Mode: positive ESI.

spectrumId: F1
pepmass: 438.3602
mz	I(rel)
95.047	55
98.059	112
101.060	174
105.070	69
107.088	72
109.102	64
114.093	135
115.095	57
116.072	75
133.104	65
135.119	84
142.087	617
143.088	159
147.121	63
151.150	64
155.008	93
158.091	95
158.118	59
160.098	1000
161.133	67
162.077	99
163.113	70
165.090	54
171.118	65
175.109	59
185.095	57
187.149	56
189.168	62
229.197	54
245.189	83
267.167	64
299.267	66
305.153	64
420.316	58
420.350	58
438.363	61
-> Tentative composition C26H48NO4+. A better scan would help confirm this. Observed at 9.0 min.
Ranked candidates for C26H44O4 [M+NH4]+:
- Obeticholic acid, CCC1C(O)C2C3CCC(C(C)CCC(=O)O)C3(C)CCC2C2(C)CCC(O)CC12, p=0.16
- CCOC(=O)CCC(C)C1CCC2C3CCC4CC(O)CCC4(C)C3CC(O)C12C, p=0.07
- CCC1(O)CC2CC(O)CCC2(C)C2CCC3(C)C(C(C)CCC(=O)O)CCC3C21, p=0.03
- CCC1C(O)C2C3CCC(C(C)CCC(=O)O)C3C(C)CC2C2(C)CCC(O)CC12, p=0.03
- something else, p=0.71

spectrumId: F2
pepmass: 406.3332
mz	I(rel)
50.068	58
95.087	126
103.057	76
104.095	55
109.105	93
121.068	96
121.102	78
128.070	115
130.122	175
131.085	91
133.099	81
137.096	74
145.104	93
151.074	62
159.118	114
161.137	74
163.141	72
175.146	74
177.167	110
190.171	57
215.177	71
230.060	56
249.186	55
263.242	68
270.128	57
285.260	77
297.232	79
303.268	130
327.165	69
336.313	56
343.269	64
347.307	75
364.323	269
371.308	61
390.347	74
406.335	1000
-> Losses from the precursor: C2H2O to 364.323. Main product ions: 364.323 C23H42NO2+, 130.122 C7H16NO+. Tentative composition C25H44NO3+. Observed at 9.2 min.

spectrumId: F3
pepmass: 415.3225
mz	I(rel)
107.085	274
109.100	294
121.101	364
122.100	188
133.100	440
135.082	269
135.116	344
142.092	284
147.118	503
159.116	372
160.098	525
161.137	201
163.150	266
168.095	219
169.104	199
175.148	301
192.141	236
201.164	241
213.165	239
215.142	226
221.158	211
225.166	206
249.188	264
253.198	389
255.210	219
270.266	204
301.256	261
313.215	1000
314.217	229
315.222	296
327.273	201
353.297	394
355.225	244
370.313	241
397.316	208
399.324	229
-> Peaks explained: 313.215 C21H29O2+, 253.198 C19H25+, 159.116 C12H15+, 147.118 C11H15+, 133.100 C10H13+, 121.101 C9H13+. Tentative composition C27H43O3+. Observed at 9.3 min.

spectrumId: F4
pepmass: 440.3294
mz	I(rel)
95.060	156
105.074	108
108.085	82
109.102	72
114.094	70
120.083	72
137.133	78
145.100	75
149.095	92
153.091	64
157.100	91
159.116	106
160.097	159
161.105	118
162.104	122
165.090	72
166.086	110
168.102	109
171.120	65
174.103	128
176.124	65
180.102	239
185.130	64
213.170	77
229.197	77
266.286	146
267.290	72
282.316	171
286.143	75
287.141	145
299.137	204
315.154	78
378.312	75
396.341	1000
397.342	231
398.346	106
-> Losses from the precursor: CO2 to 396.341. By mass alone: 114.094 C6H12NO+. Formula candidates: C27H42N3O2+, score 0.11. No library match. Observed at 9.4 min.

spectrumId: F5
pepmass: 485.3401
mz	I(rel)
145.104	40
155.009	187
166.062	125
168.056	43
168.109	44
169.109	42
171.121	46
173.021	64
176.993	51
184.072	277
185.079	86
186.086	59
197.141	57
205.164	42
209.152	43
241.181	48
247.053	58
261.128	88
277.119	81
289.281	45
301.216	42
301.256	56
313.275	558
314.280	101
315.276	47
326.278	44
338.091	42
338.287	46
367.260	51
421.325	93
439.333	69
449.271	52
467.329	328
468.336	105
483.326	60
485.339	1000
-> Losses from the precursor: H2O to 467.329, CH2O2 to 439.333, CH2O2 + H2O to 421.325. No formula scored well. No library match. Observed at 9.6 min.

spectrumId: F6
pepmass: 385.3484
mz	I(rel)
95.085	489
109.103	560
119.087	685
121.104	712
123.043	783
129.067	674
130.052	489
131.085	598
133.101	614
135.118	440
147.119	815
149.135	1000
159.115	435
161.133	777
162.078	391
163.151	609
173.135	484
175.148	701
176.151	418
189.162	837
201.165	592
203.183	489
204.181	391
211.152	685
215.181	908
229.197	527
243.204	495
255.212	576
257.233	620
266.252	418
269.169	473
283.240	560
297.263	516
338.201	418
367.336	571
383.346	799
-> Losses from the precursor: H2O to 367.336. Assigned ions: 215.181 C16H23+, 147.119 C11H15+. Composition C27H45O+; not identified further. Some main peaks are unassigned, so the spectrum may be mixed. Observed at 9.8 min.

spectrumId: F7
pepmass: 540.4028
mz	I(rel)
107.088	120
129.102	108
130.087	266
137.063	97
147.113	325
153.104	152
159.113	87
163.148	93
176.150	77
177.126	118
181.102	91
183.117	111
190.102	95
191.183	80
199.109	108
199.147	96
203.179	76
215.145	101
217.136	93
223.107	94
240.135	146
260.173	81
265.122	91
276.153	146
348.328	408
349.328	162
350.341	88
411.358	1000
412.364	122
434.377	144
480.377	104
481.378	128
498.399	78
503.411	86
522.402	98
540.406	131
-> Losses from the precursor: C2H4O2 to 480.377, C5H7NO3 to 411.358. No formula scored well. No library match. Observed at 10.0 min.

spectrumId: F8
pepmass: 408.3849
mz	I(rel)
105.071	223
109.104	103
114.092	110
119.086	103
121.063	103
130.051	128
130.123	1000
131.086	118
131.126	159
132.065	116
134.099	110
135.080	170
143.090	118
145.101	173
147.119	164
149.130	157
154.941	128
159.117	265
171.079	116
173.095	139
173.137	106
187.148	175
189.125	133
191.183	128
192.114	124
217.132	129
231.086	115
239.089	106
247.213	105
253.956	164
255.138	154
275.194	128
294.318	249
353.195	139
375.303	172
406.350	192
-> Formula candidates: C26H50NO2+, score 0.63. Top candidate: [M+H]+ of C26H49NO2. Assuming C26H50NO2+: fragment formulas: 294.318 C20H40N+, 159.117 C12H15+, 130.123 C7H16NO+, 105.071 C8H9+. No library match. Observed at 10.1 min.

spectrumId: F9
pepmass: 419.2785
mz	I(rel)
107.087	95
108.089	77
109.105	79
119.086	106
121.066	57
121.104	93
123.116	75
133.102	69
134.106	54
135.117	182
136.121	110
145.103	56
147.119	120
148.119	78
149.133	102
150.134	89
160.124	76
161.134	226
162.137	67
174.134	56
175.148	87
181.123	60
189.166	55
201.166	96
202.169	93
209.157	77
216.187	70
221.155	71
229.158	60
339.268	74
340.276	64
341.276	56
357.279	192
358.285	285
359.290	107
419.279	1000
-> By mass alone: 121.104 C9H13+, 107.087 C8H11+. No formula scored well. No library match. Observed at 10.2 min.

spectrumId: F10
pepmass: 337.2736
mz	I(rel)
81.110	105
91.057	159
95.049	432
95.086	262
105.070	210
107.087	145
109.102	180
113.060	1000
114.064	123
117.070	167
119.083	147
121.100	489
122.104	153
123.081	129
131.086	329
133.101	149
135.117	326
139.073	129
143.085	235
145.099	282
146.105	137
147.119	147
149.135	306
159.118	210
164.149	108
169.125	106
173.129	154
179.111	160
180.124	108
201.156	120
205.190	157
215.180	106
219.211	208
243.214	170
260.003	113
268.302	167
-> Tentative composition C21H37O3+. This ion alone may not settle the call. Observed at 10.5 min.

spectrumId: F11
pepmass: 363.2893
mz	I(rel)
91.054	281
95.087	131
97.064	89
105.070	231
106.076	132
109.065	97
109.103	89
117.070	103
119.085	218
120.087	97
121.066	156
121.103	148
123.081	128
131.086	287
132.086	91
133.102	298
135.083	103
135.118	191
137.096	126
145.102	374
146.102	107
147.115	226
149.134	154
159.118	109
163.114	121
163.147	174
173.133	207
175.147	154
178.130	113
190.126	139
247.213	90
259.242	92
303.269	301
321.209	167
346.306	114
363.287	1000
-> Losses from the precursor: C2H4O2 to 303.269. C21H40NaO3+; most likely C21H40O3 as [M+Na]+. No structure assigned. This ion alone may not settle the call. Observed at 10.5 min.

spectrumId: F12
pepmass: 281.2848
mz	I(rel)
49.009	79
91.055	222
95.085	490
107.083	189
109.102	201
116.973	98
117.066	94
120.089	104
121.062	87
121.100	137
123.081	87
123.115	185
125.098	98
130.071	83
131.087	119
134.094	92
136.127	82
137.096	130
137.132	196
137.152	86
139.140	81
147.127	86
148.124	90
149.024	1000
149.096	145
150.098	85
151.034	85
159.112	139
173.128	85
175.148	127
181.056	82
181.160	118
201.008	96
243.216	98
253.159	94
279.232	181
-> By mass alone: 125.098 C8H13O+, 109.102 C8H13+. No formula scored well. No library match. Observed at 11.1 min.

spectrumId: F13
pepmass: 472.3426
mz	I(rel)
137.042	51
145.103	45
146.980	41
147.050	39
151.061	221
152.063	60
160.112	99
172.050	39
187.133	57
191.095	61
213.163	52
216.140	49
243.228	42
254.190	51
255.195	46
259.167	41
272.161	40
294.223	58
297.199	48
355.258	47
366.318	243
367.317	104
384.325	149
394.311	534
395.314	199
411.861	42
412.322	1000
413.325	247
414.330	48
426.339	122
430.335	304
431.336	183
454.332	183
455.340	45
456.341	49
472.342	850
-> Losses from the precursor: H2O to 454.332, C2H2O to 430.335, CH2O2 to 426.339, C2H4O2 to 412.322. Main product ions: 412.322 C27H42NO2+, 394.311 C27H40NO+. Tentative composition C29H46NO4+. Observed at 11.1 min.

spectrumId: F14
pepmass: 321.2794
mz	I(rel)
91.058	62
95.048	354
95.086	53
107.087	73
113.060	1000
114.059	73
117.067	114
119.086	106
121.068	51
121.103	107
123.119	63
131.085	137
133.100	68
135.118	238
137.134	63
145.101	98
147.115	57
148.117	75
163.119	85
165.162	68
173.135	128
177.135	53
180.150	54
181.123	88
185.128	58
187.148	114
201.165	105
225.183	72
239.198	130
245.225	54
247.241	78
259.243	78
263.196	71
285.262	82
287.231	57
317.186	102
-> Peaks explained: 113.060 C6H9O2+, 95.048 C6H7O+. C21H37O2+; most likely C21H36O2 as [M+H]+. No structure assigned. Observed at 11.2 min.

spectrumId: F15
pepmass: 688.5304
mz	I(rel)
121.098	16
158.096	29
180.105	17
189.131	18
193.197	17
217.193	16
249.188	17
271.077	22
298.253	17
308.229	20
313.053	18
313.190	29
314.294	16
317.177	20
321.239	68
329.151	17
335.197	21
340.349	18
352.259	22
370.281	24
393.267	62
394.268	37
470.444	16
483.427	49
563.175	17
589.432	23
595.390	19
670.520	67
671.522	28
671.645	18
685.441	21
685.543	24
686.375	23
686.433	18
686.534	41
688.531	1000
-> Losses from the precursor: H2O to 670.520. Formula candidates: C38H75NO7P+, score 0.82. Top candidate: [M+H]+ of C38H74NO7P. Assuming C38H75NO7P+: main product ions: 670.520 C38H73NO6P+, 158.096 C11H12N+. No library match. Observed at 11.2 min.

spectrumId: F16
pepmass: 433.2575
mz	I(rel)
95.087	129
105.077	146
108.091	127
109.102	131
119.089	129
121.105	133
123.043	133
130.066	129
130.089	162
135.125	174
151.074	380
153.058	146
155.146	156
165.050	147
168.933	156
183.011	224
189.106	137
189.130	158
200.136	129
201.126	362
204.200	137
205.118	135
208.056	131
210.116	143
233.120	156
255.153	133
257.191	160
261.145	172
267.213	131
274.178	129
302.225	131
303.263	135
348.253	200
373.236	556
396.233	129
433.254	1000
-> Losses from the precursor: C2H4O2 to 373.236. By mass alone: 109.102 C8H13+, 95.087 C7H11+. No formula scored well. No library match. Observed at 11.3 min.

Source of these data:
The study covers: Homo sapiens, Rattus norvegicus
Instrument: maXis
Preparation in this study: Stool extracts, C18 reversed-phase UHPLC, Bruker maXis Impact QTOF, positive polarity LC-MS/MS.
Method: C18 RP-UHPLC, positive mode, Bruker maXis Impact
Material: stool
Data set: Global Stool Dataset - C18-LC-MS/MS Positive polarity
Keywords: Stool
Accession: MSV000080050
